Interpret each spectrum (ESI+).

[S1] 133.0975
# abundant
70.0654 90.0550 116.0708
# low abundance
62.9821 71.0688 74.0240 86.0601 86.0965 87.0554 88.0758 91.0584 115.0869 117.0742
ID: [M+H]+ of C5H12N2O2, probably Ornithine, NCCCC(N)C(=O)O. Likely class: Carboxylic acids and derivatives. (p = 0.77). Eluted at 0.2 min.
Candidates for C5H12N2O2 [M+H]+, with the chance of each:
- Ornithine, NCCCC(N)C(=O)O (0.77)
- something else (0.23)
Fragment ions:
- 116.0708: C5H10NO2+ (loss of NH3)
- 115.0869: C5H11N2O+ (loss of H2O)
- 90.0550: C3H8NO2+ (loss of C2H5N)
- 87.0554: C3H7N2O+ (loss of C2H6O)
- 74.0240: C2H4NO2+ (loss of C3H9N)
- 70.0654: C4H8N+ (loss of CH5NO2)

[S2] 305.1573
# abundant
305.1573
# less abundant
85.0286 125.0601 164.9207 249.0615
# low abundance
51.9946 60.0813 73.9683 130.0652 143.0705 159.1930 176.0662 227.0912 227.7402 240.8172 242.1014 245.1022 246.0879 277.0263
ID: Composition C12H26NaO7+; not identified further. This ion alone may not settle the call. Eluted at 1.1 min.

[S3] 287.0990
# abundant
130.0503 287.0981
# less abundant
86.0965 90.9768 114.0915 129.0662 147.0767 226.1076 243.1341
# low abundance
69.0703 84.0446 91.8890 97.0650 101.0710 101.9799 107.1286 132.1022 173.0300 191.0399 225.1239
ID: Likely Phenylacetylglutamine, NC(=O)CCC(NC(=O)Cc1ccccc1)C(=O)O or a close isomer (C13H16N2O4, [M+Na]+). Likely class: Carboxylic acids and derivatives. (p = 0.80). Eluted at 2.0 min.
Candidates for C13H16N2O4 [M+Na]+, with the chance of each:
- Phenylacetylglutamine, NC(=O)CCC(NC(=O)Cc1ccccc1)C(=O)O (0.41)
- 5-amino-2-[(3-methylbenzoyl)amino]-5-oxopentanoic acid, Cc1cccc(C(=O)NC(CCC(N)=O)C(=O)O)c1 (0.10)
- 5-amino-2-[(4-methylbenzoyl)amino]-5-oxopentanoic acid, Cc1ccc(C(=O)NC(CCC(N)=O)C(=O)O)cc1 (in silico) (0.08)
- something else (0.41)
Fragment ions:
- 287.0981: C13H16N2NaO4+ (precursor)
- 147.0767: C5H11N2O3+ (loss of C8H5NaO)
- 130.0503: C5H8NO3+ (loss of C8H8NNaO)
- 129.0662: C5H9N2O2+ (loss of C8H7NaO2)
- 114.0915: C6H12NO+ (loss of C7H4NNaO3)
- 101.0710: C4H9N2O+ (loss of C9H7NaO3)
- 97.0650: C6H9O+ (loss of C7H7N2NaO3)
- 86.0965: C5H12N+
- 84.0446: C4H6NO+
- 69.0703: C5H9+

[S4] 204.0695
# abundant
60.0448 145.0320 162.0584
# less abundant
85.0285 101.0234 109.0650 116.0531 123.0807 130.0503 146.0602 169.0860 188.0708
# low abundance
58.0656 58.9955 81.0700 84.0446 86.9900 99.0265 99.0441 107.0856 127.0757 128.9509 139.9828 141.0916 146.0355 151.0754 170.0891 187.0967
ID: Ion formula probably C8H14NO3S+. This spectrum alone may not be enough to confirm it. (p = 0.82). Eluted at 2.5 min.
Candidates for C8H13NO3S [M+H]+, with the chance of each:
- 3-acetyl-2-ethyl-1,3-thiazolidine-4-carboxylic acid, CCC1SCC(C(=O)O)N1C(C)=O (0.16)
- N-acetyl-S-allylcysteine, C=CCSCC(NC(C)=O)C(=O)O (0.08)
- something else (0.76)
Fragment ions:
- 162.0584: C6H12NO2S+ (loss of C2H2O)
- 145.0320: C6H9O2S+ (loss of C2H5NO)
- 130.0503: C5H8NO3+ (loss of C3H6S)
- 127.0757: C7H11O2+ (loss of CH3NOS)
- 123.0807: C8H11O+ (loss of H3NO2S)
- 116.0531: C5H10NS+ (loss of C3H4O3)
- 109.0650: C7H9O+ (loss of CH5NO2S)
- 101.0234: C4H5O3+ (loss of C4H9NS)
- 99.0441: C5H7O2+ (loss of C3H7NOS)
- 99.0265: C5H7S+ (loss of C3H7NO3)
- 86.9900: C3H3OS+ (loss of C5H11NO2)
- 85.0285: C4H5O2+ (loss of C4H9NOS)
- 84.0446: C4H6NO+ (loss of C4H8O2S)
- 60.0448: C2H6NO+ (loss of C6H8O2S)
- 58.9955: C2H3S+ (loss of C6H11NO3)
- 58.0656: C3H8N+ (loss of C5H6O3S)

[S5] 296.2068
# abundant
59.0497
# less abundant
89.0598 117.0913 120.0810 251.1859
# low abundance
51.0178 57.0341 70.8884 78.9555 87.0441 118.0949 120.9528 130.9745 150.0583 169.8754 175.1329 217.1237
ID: Ion formula probably C13H30NO6+. (p = 0.83). Eluted at 2.7 min.
Fragment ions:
- 251.1859: C12H27O5+ (loss of CH3NO)
- 175.1329: C9H19O3+ (loss of C4H11NO3)
- 117.0913: C6H13O2+ (loss of C7H17NO4)
- 89.0598: C4H9O2+
- 87.0441: C4H7O2+
- 59.0497: C3H7O+
- 57.0341: C3H5O+

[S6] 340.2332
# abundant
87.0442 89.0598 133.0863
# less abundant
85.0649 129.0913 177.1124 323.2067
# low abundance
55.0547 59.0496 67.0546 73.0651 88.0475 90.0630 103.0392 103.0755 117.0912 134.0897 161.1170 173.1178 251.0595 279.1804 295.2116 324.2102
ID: Tentatively C=CCOCCOCCOCCOCCOCCOCCO (C15H30O7, [M+NH4]+). Likely class: Organooxygen compounds. (p = 0.54). Eluted at 2.8 min.
Candidates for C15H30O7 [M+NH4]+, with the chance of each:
- C=CCOCCOCCOCCOCCOCCOCCO (0.54)
- C=C(C)OCCOCCOCCOCCOCCOCCO (0.04)
- something else (0.42)
Fragment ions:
- 323.2067: C15H31O7+ (loss of NH3)
- 279.1804: C13H27O6+ (loss of C2H7NO)
- 177.1124: C8H17O4+ (loss of C7H17NO3)
- 173.1178: C9H17O3+ (loss of C6H17NO4)
- 133.0863: C6H13O3+
- 129.0913: C7H13O2+
- 103.0755: C5H11O2+
- 89.0598: C4H9O2+
- 87.0442: C4H7O2+
- 85.0649: C5H9O+
- 73.0651: C4H9O+
- 59.0496: C3H7O+

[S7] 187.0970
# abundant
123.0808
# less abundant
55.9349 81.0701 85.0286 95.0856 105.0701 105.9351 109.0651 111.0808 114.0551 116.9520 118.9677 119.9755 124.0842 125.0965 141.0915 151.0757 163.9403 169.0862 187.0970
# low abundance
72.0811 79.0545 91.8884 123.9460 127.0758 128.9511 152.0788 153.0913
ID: Likely formula C9H14O4 ([M+H]+, ion C9H15O4+). (p = 0.79). Eluted at 3.0 min.
Fragment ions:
- 187.0970: C9H15O4+ (precursor)
- 169.0862: C9H13O3+ (loss of H2O)
- 151.0757: C9H11O2+ (loss of 2 H2O)
- 141.0915: C8H13O2+ (loss of CH2O2)
- 127.0758: C7H11O2+ (loss of C2H4O2)
- 125.0965: C8H13O+ (loss of CH2O3)
- 123.0808: C8H11O+ (loss of CH2O2 + H2O)
- 111.0808: C7H11O+ (loss of C2H4O3)
- 109.0651: C7H9O+ (loss of C2H6O3)
- 105.0701: C8H9+ (loss of CH6O4)
- 95.0856: C7H11+ (loss of C2H4O4)
- 85.0286: C4H5O2+ (loss of C5H10O2)
- 81.0701: C6H9+ (loss of C3H6O4)
- 79.0545: C6H7+ (loss of C3H8O4)

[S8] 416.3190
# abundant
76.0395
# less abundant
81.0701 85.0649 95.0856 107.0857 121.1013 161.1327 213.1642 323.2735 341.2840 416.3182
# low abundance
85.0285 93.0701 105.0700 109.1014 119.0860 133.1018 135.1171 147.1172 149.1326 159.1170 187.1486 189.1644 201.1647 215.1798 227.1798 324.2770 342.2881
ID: Ranked ion formulas (unconfirmed): C23H46NO3S+ (83% of fragment height). If right, neutral C23H45NO3S, [M+H]+. If C23H46NO3S+: peaks explained: 227.1798 C17H23+, 215.1798 C16H23+, 213.1642 C16H21+, 201.1647 C15H21+, 189.1644 C14H21+, 187.1486 C14H19+, 161.1327 C12H17+, 159.1170 C12H15+, 149.1326 C11H17+, 147.1172 C11H15+, 135.1171 C10H15+, 133.1018 C10H13+, 121.1013 C9H13+, 119.0860 C9H11+, 109.1014 C8H13+, 107.0857 C8H11+, 105.0700 C8H9+, 95.0856 C7H11+, 93.0701 C7H9+, 85.0649 C5H9O+, 85.0285 C4H5O2+, 81.0701 C6H9+, 76.0395 C2H6NO2+. Eluted at 4.4 min.

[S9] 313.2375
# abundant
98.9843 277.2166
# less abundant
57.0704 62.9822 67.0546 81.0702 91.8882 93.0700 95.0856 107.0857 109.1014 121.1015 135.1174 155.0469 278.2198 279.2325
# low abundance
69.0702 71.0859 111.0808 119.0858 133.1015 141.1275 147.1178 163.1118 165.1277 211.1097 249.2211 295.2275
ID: Composition C18H33O4+; not identified further. (p = 0.97). Eluted at 5.3 min.
Fragment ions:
- 295.2275: C18H31O3+ (loss of H2O)
- 277.2166: C18H29O2+ (loss of 2 H2O)
- 249.2211: C17H29O+ (loss of CH2O2 + H2O)
- 165.1277: C11H17O+ (loss of C7H16O3)
- 163.1118: C11H15O+ (loss of C7H18O3)
- 147.1178: C11H15+ (loss of C7H18O4)
- 141.1275: C9H17O+ (loss of C9H16O3)
- 135.1174: C10H15+ (loss of C8H18O4)
- 133.1015: C10H13+ (loss of C8H20O4)
- 121.1015: C9H13+ (loss of C9H20O4)
- 119.0858: C9H11+ (loss of C9H22O4)
- 111.0808: C7H11O+
- 109.1014: C8H13+
- 107.0857: C8H11+
- 95.0856: C7H11+
- 93.0700: C7H9+
- 81.0702: C6H9+
- 71.0859: C5H11+
- 69.0702: C5H9+
- 67.0546: C5H7+
- 57.0704: C4H9+

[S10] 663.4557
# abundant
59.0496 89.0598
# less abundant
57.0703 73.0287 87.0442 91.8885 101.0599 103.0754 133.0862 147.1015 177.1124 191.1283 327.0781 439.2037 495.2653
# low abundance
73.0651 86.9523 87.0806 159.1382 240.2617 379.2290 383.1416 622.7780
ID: Low-mass fragments fit 159.1382 C9H19O2+, 147.1015 C7H15O3+, 133.0862 C6H13O3+, 103.0754 C5H11O2+, 101.0599 C5H9O2+, 89.0598 C4H9O2+, 87.0806 C5H11O+, 87.0442 C4H7O2+, 73.0651 C4H9O+, 73.0287 C3H5O2+, 59.0496 C3H7O+, 57.0703 C4H9+. Eluted at 7.1 min.

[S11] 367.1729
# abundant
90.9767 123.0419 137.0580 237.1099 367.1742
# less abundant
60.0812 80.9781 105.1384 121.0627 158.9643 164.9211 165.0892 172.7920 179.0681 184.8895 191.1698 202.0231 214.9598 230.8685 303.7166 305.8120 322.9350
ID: Ion formula probably C17H28NaO7+. This spectrum alone may not be enough to confirm it. Much of the strong signal is not assigned to this ion. Eluted at 8.2 min.

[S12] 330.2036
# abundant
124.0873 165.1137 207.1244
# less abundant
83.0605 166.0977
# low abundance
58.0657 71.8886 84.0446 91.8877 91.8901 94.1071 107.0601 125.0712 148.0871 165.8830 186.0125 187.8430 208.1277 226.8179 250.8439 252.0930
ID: Low-mass fragments fit 166.0977 C8H12N3O+, 165.1137 C8H13N4+, 125.0712 C6H9N2O+, 124.0873 C6H10N3+, 83.0605 C4H7N2+. Ranked ion formulas (unconfirmed): C16H24N7O+ (67% of fragment height). Eluted at 8.3 min.

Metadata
Sample origin: Homo sapiens
Instrument: Q Exactive
Study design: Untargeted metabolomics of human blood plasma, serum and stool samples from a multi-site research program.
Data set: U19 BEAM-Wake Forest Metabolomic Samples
Keywords: Serum, Plasma, Fecal
